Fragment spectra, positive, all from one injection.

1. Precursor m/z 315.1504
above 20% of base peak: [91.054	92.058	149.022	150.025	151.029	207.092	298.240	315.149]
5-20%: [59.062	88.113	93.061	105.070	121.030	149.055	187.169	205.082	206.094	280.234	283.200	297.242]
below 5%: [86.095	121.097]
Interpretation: Fragments with one fitting formula: 121.097 C4H13N2O2+, 105.070 C8H9+, 91.054 C7H7+. Elutes at 1.1 min.

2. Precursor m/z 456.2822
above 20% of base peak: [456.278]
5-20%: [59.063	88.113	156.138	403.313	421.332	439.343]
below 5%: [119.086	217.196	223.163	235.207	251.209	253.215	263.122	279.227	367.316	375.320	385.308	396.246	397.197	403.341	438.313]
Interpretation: Fragments with one fitting formula: 119.086 C9H11+, 88.113 C5H14N+. Elutes at 1.1 min.

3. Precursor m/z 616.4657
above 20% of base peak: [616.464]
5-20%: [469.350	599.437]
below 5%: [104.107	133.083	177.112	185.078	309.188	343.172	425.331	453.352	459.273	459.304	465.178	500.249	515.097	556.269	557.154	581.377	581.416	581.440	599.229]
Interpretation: Tentative composition C30H66NO11+. This spectrum alone may not be enough to confirm it. Elutes at 1.1 min.

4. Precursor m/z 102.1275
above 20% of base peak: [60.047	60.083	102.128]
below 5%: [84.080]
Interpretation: Tentative composition C6H16N+. Elutes at 1.1 min.

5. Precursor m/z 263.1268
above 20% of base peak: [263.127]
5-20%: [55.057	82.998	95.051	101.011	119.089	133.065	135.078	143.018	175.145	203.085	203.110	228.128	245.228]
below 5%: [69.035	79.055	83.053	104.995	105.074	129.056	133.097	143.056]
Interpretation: Fragments with one fitting formula: 133.097 C5H13N2O2+. Elutes at 1.1 min.

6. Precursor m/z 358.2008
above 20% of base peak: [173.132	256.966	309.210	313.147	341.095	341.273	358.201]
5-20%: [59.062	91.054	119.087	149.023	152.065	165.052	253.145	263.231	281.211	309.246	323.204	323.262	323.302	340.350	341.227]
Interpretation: Fragments with one fitting formula: 173.132 C13H17+, 91.054 C7H7+. Elutes at 1.1 min.

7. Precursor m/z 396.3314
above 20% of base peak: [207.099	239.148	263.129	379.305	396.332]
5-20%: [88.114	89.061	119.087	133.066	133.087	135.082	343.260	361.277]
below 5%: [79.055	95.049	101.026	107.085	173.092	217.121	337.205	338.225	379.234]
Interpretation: Tentative composition C20H46NO6+. This scan alone may not settle the call. Elutes at 1.1 min.

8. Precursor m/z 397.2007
above 20% of base peak: [135.080 [C9H11O+]	207.101 [C12H15O3+]	263.127 [C15H19O4+]	397.202 [C24H29O5+ precursor]]
5-20%: [107.086 [C8H11+]	119.085 [C9H11+]	133.064 [C9H9O+]	199.112 [C14H15O+]]
below 5%: [91.054 [C7H7+]	95.049 [C6H7O+]	101.024 [C4H5O3+]	105.070 [C8H9+]	129.054 [C6H9O3+]	133.100 [C10H13+]	145.101 [C11H13+]	149.096 [C10H13O+]	157.101 [C12H13+]	161.095	171.116 [C13H15+]	173.095 [C12H13O+]	217.120	380.312]
Interpretation: Tentative composition C24H29O5+. Elutes at 1.1 min.
Candidates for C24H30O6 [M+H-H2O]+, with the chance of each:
  Dimethyldibenzylidene sorbitol, Cc1ccc(C2OC3COC(c4ccc(C)c(C)c4)OC3C(C(O)CO)O2)cc1C 0.10
  Cc1cc(C)cc(C2OC3COC(c4cc(C)cc(C)c4)OC3C(C(O)CO)O2)c1 0.03
  something else 0.87

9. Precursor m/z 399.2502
above 20% of base peak: [299.162 [C12H28O6P+]	399.250 [C18H40O7P+ precursor]]
5-20%: [199.072 [C6H16O5P+]]
below 5%: [57.073	59.062	101.097	119.086 [C9H11+]	120.090	133.066 [C9H9O+]	135.080 [C9H11O+]	136.083	143.008	171.114	207.098	208.104	225.088 [C8H18O5P+]	256.967	264.127	265.136	338.970	340.257	381.301]
Interpretation: Tentatively Tri(butoxyethyl)phosphate, CCCCOCCOP(=O)(OCCOCCCC)OCCOCCCC (C18H39O7P, [M+H]+). Likely class: Organic phosphoric acids and derivatives. Elutes at 1.1 min.
Candidates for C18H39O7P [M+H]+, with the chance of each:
  Tri(butoxyethyl)phosphate, CCCCOCCOP(=O)(OCCOCCCC)OCCOCCCC 0.69
  tris[1-(2-methylpropoxy)ethyl] phosphate, CC(C)COC(C)OP(=O)(OC(C)OCC(C)C)OC(C)OCC(C)C 0.05
  tris(1-propoxypropyl) phosphate, CCCOC(CC)OP(=O)(OC(CC)OCCC)OC(CC)OCCC 0.04
  something else 0.22

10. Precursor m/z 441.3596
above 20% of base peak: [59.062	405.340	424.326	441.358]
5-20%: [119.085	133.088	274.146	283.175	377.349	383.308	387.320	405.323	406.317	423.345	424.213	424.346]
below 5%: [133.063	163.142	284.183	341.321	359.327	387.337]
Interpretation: Fragments with one fitting formula: 119.085 C9H11+. Elutes at 1.1 min.

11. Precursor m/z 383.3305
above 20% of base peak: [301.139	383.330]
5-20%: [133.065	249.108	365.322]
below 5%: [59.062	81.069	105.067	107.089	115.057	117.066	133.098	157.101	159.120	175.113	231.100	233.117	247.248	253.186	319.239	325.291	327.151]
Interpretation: Tentative composition C27H43O+. May be an in-source fragment. Elutes at 1.2 min.

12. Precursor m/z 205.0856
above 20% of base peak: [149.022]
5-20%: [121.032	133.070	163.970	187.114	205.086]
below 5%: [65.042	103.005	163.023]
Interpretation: Composition C12H13O3+; not identified further. This scan alone may not settle the call. Elutes at 1.2 min.

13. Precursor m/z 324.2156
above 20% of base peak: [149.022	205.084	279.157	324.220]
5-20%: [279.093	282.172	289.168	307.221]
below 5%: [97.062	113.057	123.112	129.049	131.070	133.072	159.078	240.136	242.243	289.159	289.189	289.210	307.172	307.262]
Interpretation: Mass differences fit C2H7N to 279.157. Fragments with one fitting formula: 131.070 C6H11O3+. Elutes at 1.2 min.

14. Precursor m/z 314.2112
above 20% of base peak: [119.086 [C9H11+]]
5-20%: [91.055 [C7H7+]	149.024	249.166	279.174 [C20H23O+ loss of H2O + NH3]	279.234	297.241	314.214 [C20H28NO2+ precursor]]
below 5%: [92.059	117.070	150.029	161.096	191.106	261.164]
Interpretation: C20H28NO2+; most likely C20H24O2 as [M+NH4]+. No structure assigned. Elutes at 1.3 min.

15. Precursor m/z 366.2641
above 20% of base peak: [88.113 [C5H14N+]	366.266 [C21H36NO4+ precursor]]
5-20%: [195.124	349.294]
below 5%: [88.076	89.060	279.095	348.295]
Interpretation: Tentative composition C21H36NO4+. Elutes at 1.4 min.
Candidates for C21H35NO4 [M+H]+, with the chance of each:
  CCCCCCCCCCCCNC(Cc1ccc(O)c(O)c1)C(=O)O 0.05
  something else 0.95

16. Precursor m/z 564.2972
above 20% of base peak: [119.087	547.271 [C33H39O7+ loss of NH3]	564.299 [C33H42NO7+ precursor]]
5-20%: [279.123 [C15H19O5+]	413.204	529.415]
below 5%: [133.064 [C9H9O+]	251.139	399.321	506.361	529.439	534.292	547.406]
Interpretation: Tentative composition C33H42NO7+. This scan alone may not settle the call. Elutes at 1.4 min.

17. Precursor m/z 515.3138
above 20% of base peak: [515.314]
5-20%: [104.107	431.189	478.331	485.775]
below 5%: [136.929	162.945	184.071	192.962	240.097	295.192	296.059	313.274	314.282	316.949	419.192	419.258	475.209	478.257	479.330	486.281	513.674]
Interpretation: Fragments with one fitting formula: 104.107 C5H14NO+. Elutes at 1.5 min.

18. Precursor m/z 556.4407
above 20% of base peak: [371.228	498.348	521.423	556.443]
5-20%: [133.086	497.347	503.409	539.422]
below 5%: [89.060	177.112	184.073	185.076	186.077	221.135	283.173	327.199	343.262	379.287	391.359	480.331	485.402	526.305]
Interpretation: [M+NH4]+ of C28H58O9; a weak lead is Octaethylene glycol monododecyl ether, CCCCCCCCCCCCOCCOCCOCCOCCOCCOCCOCCOCCO or something close to it. Elutes at 1.5 min.

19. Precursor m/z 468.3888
above 20% of base peak: [283.176 [C12H27O7+]	451.362 [C24H51O7+ loss of NH3]	468.391 [C24H54NO7+ precursor]]
5-20%: [89.060	133.085	177.112]
below 5%: [195.123	239.149]
Interpretation: [M+NH4]+ of C24H50O7; a weak lead is Hexaethylene glycol monododecyl ether, CCCCCCCCCCCCOCCOCCOCCOCCOCCOCCO or something close to it. Likely class: Organooxygen compounds. Elutes at 1.6 min.
Candidates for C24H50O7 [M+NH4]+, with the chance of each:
  Hexaethylene glycol monododecyl ether, CCCCCCCCCCCCOCCOCCOCCOCCOCCOCCO 0.36
  CCCCCCCCCCC(C)OCCOCCOCCOCCOCCOCCO (in silico) 0.04
  CCCCCCCC(CCCC)OCCOCCOCCOCCOCCOCCO 0.03
  something else 0.57

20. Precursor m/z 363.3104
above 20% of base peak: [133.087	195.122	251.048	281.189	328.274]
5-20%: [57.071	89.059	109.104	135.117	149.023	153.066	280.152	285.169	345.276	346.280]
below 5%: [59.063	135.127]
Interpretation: Mass differences fit H2O + NH3 to 328.274. Fragments with one fitting formula: 135.117 C10H15+, 133.087 C6H13O3+, 89.059 C4H9O2+. Elutes at 1.7 min.

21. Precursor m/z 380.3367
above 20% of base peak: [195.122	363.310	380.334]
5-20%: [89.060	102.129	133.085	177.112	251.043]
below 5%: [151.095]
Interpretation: Mass differences fit NH3 to 363.310. Fragments with one fitting formula: 102.129 C6H16N+, 89.060 C4H9O2+. Elutes at 1.7 min.

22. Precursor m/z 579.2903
above 20% of base peak: [301.141 [C16H22NaO4+]	579.291 [C32H44NaO8+ precursor]]
5-20%: [549.153]
below 5%: [59.062]
Interpretation: Tentative composition C32H44NaO8+. This scan alone may not settle the call. Elutes at 1.8 min.

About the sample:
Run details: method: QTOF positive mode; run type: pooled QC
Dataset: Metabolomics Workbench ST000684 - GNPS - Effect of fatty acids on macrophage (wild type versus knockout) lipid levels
Keywords: Metabolomics Workbench, ST000684, MS analysis
